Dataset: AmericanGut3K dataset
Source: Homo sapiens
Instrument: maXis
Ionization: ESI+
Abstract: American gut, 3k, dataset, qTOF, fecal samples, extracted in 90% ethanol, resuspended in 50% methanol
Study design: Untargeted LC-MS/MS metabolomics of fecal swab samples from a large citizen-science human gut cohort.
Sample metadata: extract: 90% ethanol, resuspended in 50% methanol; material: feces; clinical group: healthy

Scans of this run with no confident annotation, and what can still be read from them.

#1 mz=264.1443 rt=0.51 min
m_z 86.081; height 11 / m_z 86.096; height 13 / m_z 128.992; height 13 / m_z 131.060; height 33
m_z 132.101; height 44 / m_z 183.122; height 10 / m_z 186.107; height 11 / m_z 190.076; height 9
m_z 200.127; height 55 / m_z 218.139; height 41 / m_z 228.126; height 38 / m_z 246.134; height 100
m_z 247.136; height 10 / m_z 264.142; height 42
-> C11H22NO6+; most likely C11H21NO6 as [M+H]+. No structure assigned. Likely class: Carboxylic acids and derivatives. A better scan would help confirm this.
Structure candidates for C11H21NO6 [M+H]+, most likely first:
17% CC(C)CC(NCC(=O)C(O)C(O)CO)C(=O)O
5% CC(C)CC(NCC1(O)OCC(O)C1O)C(=O)O (in silico)
78% not listed
Peak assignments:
86.096: C5H12N+ (C6H10O6 lost)
132.101: C6H14NO2+ (C5H8O4 lost)
218.139: C10H20NO4+ (CH2O2 lost)
246.134: C11H20NO5+ (H2O lost)
264.142: C11H22NO6+ precursor

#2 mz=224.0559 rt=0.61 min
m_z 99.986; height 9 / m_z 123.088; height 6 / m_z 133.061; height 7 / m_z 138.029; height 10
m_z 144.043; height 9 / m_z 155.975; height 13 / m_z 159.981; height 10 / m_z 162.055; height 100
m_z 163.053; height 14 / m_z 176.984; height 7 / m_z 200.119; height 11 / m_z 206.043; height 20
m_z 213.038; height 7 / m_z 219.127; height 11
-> Tentative composition C10H10NO5+.
Peak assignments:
162.055: C9H8NO2+ (CH2O3 lost)

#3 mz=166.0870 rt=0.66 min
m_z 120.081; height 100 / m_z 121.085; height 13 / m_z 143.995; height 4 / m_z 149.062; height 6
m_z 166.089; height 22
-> [M+H]+ of C9H11NO2, probably Phenylalanine, NC(Cc1ccccc1)C(=O)O. A better scan would help confirm this.
Structure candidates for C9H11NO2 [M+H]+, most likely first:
72% Phenylalanine, NC(Cc1ccccc1)C(=O)O
28% not listed
Peak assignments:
120.081: C8H10N+ phenylalanine immonium

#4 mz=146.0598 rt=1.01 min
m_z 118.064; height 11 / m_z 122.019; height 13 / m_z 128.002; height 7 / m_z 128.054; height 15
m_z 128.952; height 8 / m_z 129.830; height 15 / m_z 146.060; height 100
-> Tentative composition C9H8NO+.

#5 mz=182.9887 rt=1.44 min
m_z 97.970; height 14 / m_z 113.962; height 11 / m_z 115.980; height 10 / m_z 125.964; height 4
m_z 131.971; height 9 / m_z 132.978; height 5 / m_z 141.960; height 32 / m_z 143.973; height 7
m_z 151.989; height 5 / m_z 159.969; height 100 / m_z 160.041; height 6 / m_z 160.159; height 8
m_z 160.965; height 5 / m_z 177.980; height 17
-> Likely inorganic or metal-containing ion.

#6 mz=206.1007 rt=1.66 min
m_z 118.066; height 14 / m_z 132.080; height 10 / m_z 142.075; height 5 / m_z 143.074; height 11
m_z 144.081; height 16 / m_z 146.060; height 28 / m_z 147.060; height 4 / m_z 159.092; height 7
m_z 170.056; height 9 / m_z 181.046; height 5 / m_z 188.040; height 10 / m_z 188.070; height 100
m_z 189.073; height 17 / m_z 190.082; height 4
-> [M+H]+ of C11H12N2O2, probably Tryptophan, NC(Cc1c[nH]c2ccccc12)C(=O)O. The selected precursor is its M+1 isotope peak.

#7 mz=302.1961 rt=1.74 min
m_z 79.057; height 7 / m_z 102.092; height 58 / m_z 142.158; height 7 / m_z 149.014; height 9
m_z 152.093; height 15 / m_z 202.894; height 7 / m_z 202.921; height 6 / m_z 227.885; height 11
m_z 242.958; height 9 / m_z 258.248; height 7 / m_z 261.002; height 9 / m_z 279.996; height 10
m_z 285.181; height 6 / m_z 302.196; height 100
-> Tentative composition C15H28NO5+.

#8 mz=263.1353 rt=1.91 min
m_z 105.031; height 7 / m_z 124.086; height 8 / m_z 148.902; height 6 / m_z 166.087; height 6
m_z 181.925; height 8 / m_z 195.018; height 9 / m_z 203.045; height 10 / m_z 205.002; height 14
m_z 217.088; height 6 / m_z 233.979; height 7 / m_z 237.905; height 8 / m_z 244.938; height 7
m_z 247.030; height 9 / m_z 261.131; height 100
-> Tentative composition C12H20N2NaO3+. Another ion of the same compound would help confirm this.

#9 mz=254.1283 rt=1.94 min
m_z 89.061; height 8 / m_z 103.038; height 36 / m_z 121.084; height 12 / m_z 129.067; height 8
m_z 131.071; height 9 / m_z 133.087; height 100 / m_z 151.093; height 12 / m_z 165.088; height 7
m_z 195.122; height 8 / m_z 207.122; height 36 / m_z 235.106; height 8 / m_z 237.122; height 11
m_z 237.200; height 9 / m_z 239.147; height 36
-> Fragments with one fitting formula: 133.087 C6H13O3+. Often a marker: 133.087 (polyethylene glycol unit); isomers are possible. No formula scored well. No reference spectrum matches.

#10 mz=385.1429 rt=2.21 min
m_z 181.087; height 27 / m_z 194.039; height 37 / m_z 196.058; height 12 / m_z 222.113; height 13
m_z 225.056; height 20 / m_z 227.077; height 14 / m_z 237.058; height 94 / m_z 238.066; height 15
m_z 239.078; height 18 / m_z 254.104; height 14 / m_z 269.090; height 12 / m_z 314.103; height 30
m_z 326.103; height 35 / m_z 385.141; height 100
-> Tentative composition C17H25N2O6S+. A better scan would help confirm this.
Peak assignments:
181.087: C10H13O3+
194.039: C10H10O2S+•
222.113: C12H16NO3+ (C5H9NO3S lost)
225.056: C14H9O3+ (C3H16N2O3S lost)
227.077: C14H13NS+•
237.058: C12H13O3S+ (C5H12N2O3 lost)
238.066: C12H14O3S+•
254.104: C9H20NO5S+ (C8H5NO lost)
269.090: C12H15NO6+•
385.141: C17H25N2O6S+ precursor

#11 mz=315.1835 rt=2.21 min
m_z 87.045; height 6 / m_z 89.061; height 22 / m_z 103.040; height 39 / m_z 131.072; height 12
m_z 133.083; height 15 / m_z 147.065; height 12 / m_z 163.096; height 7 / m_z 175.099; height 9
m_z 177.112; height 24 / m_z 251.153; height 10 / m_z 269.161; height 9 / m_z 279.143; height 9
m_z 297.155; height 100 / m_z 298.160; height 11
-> Probably not a sample metabolite as such: magnesium adduct ion, MgC15H31O3S+.

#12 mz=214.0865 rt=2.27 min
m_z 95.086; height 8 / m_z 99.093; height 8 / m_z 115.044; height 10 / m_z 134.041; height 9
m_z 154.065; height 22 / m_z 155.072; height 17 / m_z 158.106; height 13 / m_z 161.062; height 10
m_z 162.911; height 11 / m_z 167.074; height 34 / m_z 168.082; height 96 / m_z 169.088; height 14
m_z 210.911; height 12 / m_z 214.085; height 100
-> Neutral losses: CH2O2 to 168.082, C2H4O2 to 154.065. Tentative formulas, best first: C13H12NO2+ 0.95. Top candidate: [M+H]+ of C13H11NO2. If C13H12NO2+: fragment formulas: 168.082 C12H10N+, 154.065 C11H8N+. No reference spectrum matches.

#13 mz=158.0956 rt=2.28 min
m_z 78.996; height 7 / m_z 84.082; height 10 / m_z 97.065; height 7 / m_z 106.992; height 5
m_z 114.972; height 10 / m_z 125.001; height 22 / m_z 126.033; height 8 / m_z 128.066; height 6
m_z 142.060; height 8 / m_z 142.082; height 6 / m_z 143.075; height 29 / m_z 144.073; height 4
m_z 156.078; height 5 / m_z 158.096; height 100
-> Tentative composition C11H12N+. Possibly formed in the source.

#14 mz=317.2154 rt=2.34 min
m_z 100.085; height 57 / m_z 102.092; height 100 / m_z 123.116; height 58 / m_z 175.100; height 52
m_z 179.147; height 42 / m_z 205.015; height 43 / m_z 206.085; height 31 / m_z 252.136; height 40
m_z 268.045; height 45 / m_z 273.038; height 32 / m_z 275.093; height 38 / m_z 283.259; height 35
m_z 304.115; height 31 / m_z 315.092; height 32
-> Fragments with one fitting formula: 102.092 C5H12NO+. No formula scored well. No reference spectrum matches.

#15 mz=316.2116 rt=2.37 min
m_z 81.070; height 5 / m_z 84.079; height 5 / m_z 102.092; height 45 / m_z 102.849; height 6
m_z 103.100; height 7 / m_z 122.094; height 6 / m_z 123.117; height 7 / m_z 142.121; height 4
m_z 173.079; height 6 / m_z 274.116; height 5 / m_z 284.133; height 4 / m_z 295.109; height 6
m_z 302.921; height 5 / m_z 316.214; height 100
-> C16H30NO5+; most likely C16H29NO5 as [M+H]+. No structure assigned. A better scan would help confirm this.
Structure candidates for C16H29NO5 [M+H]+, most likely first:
9% COC(=O)CCC(=O)OCCN1C(C)(C)CC(O)CC1(C)C
3% CC1(C)CC(OC(=O)CCCC(=O)O)CC(C)(C)N1CCO (in silico)
88% not listed
Peak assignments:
81.070: C6H9+
102.092: C5H12NO+
123.117: C9H15+ (C7H15NO5 lost)
316.214: C16H30NO5+ precursor

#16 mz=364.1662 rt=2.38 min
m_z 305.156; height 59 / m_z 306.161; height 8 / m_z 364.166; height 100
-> The ion is C21H22N3O3+. A better scan would help confirm this.

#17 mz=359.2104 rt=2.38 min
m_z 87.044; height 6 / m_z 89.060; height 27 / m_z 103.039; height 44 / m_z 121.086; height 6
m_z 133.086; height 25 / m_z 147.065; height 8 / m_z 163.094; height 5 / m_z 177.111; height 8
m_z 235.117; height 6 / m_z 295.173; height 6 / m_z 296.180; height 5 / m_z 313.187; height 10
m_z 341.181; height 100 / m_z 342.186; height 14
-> Probably not a sample metabolite as such: magnesium adduct ion, MgC17H35O4S+.

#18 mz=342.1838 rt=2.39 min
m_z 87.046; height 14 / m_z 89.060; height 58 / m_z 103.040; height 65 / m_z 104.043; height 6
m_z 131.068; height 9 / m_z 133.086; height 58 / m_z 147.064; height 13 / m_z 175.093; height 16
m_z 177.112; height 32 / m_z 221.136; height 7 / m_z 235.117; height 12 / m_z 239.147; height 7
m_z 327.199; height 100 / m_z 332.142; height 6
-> Probably not a sample metabolite as such: magnesium adduct ion, MgC18H28N3S+.

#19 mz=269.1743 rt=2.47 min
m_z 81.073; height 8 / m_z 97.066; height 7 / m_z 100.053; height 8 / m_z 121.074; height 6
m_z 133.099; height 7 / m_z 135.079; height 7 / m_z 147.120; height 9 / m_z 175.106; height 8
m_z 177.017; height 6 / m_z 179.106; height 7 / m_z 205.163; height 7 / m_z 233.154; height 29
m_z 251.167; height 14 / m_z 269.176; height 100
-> C15H25O4+; most likely C15H24O4 as [M+H]+. No structure assigned.

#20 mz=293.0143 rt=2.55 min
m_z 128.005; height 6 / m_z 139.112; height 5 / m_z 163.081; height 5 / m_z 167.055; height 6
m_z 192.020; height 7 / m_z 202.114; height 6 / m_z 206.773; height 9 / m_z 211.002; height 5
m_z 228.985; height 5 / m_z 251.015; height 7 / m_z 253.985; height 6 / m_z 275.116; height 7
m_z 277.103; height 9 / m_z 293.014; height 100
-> The ion is C9H10N4NaO2S2+. Another ion of the same compound would help confirm this.

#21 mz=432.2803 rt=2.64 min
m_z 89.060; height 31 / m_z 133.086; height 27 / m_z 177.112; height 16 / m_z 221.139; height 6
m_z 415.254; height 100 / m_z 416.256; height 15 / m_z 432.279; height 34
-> [M+NH4]+ of C18H38O10, probably Nonaethylene glycol, OCCOCCOCCOCCOCCOCCOCCOCCOCCO.
Structure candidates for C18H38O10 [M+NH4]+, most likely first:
87% Nonaethylene glycol, OCCOCCOCCOCCOCCOCCOCCOCCOCCO
13% not listed
Peak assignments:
89.060: C4H9O2+
133.086: C6H13O3+
177.112: C8H17O4+
221.139: C10H21O5+
415.254: C18H39O10+ (NH3 lost)
432.279: C18H42NO10+ precursor

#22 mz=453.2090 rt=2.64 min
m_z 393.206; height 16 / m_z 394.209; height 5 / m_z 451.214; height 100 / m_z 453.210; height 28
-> The ion is C18H38KO10+. Another ion of the same compound would help confirm this. Some main peaks are unassigned, so the spectrum may be mixed.

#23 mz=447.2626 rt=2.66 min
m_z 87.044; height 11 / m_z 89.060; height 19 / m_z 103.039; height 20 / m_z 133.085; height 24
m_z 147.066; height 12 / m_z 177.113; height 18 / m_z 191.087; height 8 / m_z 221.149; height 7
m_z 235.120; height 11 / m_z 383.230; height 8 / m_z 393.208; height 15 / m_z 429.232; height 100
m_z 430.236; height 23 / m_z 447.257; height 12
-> Fragments with one fitting formula: 103.039 C4H7O3+, 89.060 C4H9O2+, 87.044 C4H7O2+. Often a marker: 89.060 (polyethylene glycol unit); isomers are possible. No formula scored well. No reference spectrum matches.

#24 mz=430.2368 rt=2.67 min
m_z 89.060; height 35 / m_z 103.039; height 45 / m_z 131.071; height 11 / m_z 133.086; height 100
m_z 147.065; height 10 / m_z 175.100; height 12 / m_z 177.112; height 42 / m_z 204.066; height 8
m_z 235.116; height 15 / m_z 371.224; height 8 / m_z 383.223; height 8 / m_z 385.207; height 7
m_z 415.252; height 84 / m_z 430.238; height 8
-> Fragments with one fitting formula: 131.071 C6H11O3+, 103.039 C4H7O3+, 89.060 C4H9O2+. Often a marker: 89.060 (polyethylene glycol unit); isomers are possible. No formula scored well. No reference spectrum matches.

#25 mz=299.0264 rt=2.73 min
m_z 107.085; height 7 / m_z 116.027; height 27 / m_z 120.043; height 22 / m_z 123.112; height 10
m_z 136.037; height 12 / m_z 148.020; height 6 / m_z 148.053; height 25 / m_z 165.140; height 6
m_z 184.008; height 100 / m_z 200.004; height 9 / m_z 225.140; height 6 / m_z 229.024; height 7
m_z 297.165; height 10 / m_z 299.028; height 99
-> C10H11N4O3S2+; most likely C10H10N4O3S2 as [M+H]+. No structure assigned.

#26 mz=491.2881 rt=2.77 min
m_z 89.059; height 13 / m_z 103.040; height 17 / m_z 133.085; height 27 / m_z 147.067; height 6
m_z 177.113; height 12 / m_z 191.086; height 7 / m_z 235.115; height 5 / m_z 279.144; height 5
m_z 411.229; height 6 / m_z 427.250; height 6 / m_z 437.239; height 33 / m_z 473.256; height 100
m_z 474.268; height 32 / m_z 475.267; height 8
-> Fragments with one fitting formula: 103.040 C4H7O3+, 89.059 C4H9O2+. No formula scored well. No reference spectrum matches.

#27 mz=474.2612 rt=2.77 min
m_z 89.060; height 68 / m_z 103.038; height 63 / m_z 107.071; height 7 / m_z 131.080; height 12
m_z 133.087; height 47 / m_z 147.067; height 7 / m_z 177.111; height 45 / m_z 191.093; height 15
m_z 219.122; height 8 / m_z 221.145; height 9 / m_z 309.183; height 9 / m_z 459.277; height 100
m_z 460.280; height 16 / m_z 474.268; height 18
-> Fragments with one fitting formula: 133.087 C6H13O3+, 107.071 C4H11O3+, 103.038 C4H7O3+, 89.060 C4H9O2+. Often a marker: 133.087 (polyethylene glycol unit), 89.060 (polyethylene glycol unit); isomers are possible. No formula scored well. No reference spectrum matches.

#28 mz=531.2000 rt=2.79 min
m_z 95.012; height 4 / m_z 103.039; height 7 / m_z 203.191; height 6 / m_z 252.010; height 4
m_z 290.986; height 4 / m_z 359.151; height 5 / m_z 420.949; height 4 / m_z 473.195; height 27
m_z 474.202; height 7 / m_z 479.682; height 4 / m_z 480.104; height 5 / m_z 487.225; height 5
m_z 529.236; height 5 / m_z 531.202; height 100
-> Tentative composition C29H32NaO8+.

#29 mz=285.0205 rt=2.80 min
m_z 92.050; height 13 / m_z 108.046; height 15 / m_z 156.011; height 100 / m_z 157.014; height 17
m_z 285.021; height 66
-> Likely Sulfachloropyridazine, Nc1ccc(S(=O)(=O)Nc2ccc(Cl)nn2)cc1 or a close isomer (C10H9ClN4O2S, [M+H]+). A better scan would help confirm this.
Structure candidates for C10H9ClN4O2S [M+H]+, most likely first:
30% Sulfaclozine, Nc1ccc(S(=O)(=O)Nc2cncc(Cl)n2)cc1
23% Sulfachloropyridazine, Nc1ccc(S(=O)(=O)Nc2ccc(Cl)nn2)cc1
3% sulfachlorpyrazine, Nc1ccc(S(=O)(=O)Nc2cnc(Cl)cn2)cc1
44% not listed
Peak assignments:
92.050: C6H6N+ (C4H4ClN3O2S lost)
156.011: C6H6NO2S+ (C4H4ClN3 lost)
285.021: C10H10ClN4O2S+ precursor
